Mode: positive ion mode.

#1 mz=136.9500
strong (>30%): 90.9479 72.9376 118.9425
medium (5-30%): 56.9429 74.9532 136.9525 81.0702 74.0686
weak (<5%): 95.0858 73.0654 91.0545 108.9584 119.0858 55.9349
Likely inorganic or metal-containing ion. Estimated probability 0.80. It comes off at 190 s.

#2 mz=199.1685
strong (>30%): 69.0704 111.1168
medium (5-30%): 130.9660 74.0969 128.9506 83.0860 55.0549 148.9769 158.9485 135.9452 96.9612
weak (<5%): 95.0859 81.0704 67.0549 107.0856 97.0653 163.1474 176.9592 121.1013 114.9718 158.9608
Ion C12H23O2+, likely [M+H]+ of C12H22O2; structure open. Estimated probability 0.88. It comes off at 190 s.
Peak assignments: 55.0549 C4H7+; 69.0704 C5H9+; 83.0860 C6H11+; 95.0859 C7H11+; 111.1168 C8H15+ (C4H8O2 lost)

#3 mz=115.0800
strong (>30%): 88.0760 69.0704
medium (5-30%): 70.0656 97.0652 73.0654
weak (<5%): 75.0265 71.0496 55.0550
Unknown. It comes off at 190 s.

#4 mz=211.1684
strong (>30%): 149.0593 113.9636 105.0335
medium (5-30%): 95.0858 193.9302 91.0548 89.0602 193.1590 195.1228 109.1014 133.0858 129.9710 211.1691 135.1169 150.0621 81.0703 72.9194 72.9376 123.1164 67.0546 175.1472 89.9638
Ion C13H23O2+, likely [M+H]+ of C13H22O2; structure open. Much of the strong signal is not assigned to this ion. It comes off at 191 s.

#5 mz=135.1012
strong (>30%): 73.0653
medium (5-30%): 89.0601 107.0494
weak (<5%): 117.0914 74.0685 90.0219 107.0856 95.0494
Likely 2-(2-Ethoxyethoxy)ethanol, CCOCCOCCO (C6H14O3, [M+H]+). Likely class: Organooxygen compounds. Estimated probability 0.80. It comes off at 191 s.
Possible structures for C6H14O3 [M+H]+ (probability): 2-(2-Ethoxyethoxy)ethanol, CCOCCOCCO, p=80%; none of these, p=20%
Peak assignments: 73.0653 C4H9O+ (piece *CCOCC); 89.0601 C4H9O2+ (C2H6O lost)

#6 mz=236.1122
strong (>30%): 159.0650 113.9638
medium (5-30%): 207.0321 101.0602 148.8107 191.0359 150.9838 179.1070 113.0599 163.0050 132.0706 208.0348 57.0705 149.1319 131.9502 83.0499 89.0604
Tentatively triacetin, CC(=O)OCC(COC(C)=O)OC(C)=O (C9H14O6, [M+NH4]+). Estimated probability 0.56. It comes off at 192 s.
Possible structures for C9H14O6 [M+NH4]+ (probability): triacetin, CC(=O)OCC(COC(C)=O)OC(C)=O, p=56%; 1,1-diacetyloxypropan-2-yl acetate, CC(=O)OC(C)C(OC(C)=O)OC(C)=O, p=8%; none of these, p=36%
Peak assignments: 57.0705 C4H9+; 83.0499 C5H7O+; 89.0604 C4H9O2+; 101.0602 C5H9O2+; 113.0599 C6H9O2+; 159.0650 C7H11O4+ (C2H7NO2 lost)

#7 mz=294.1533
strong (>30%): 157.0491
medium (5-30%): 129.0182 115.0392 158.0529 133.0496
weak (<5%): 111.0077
Likely Triethyl citrate, CCOC(=O)CC(O)(CC(=O)OCC)C(=O)OCC (C12H20O7, [M+NH4]+). Likely class: Carboxylic acids and derivatives. Estimated probability 0.88. It comes off at 192 s.
Possible structures for C12H20O7 [M+NH4]+ (probability): Triethyl citrate, CCOC(=O)CC(O)(CC(=O)OCC)C(=O)OCC, p=88%; none of these, p=12%
Peak assignments: 115.0392 C5H7O3+; 129.0182 C5H5O4+; 133.0496 C5H9O4+; 157.0491 C7H9O4+

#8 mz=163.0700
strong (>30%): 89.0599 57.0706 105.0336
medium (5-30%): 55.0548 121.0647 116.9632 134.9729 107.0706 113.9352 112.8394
Low-mass fragments fit 107.0706 C4H11O3+, 89.0599 C4H9O2+. Commonly read as 89.0599 (polyethylene glycol unit), though other structures fit. It comes off at 193 s.

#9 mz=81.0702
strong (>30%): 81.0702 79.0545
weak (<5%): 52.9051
Composition C6H9+; not identified further. This scan alone may not settle the call. It comes off at 193 s.

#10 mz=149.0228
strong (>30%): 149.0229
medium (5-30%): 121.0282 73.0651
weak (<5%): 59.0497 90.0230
Composition C8H5O3+; not identified further. It comes off at 194 s.

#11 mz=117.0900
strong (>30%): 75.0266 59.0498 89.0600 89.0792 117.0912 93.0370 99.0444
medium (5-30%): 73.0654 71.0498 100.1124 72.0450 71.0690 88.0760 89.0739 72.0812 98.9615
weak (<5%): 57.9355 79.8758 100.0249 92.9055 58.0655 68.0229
Composition C6H13O2+; not identified further. Much of the strong signal is not assigned to this ion. It comes off at 194 s.

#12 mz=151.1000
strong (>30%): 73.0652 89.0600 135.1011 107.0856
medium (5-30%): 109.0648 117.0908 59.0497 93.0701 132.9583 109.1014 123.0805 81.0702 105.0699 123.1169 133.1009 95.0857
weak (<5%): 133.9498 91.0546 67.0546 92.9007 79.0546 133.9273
Low-mass fragments fit 109.1014 C8H13+, 107.0856 C8H11+, 105.0699 C8H9+, 95.0857 C7H11+, 93.0701 C7H9+, 81.0702 C6H9+. It comes off at 195 s.

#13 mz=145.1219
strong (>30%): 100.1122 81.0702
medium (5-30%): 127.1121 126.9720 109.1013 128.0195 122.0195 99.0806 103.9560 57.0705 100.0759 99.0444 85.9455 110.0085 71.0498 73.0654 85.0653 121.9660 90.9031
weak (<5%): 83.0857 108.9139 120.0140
Ion C8H17O2+, likely [M+H]+ of C8H16O2; structure open. Much of the strong signal is not assigned to this ion. It comes off at 196 s.

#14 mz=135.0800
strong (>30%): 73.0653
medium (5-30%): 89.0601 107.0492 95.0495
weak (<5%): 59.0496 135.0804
Composition C9H11O+; not identified further. It comes off at 196 s.

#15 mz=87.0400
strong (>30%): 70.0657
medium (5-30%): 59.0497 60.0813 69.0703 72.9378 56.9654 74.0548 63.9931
Unassigned. It comes off at 197 s.

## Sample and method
Organisms in the study include: Bacteria, Fungi
MS platform: Q Exactive Plus
Sample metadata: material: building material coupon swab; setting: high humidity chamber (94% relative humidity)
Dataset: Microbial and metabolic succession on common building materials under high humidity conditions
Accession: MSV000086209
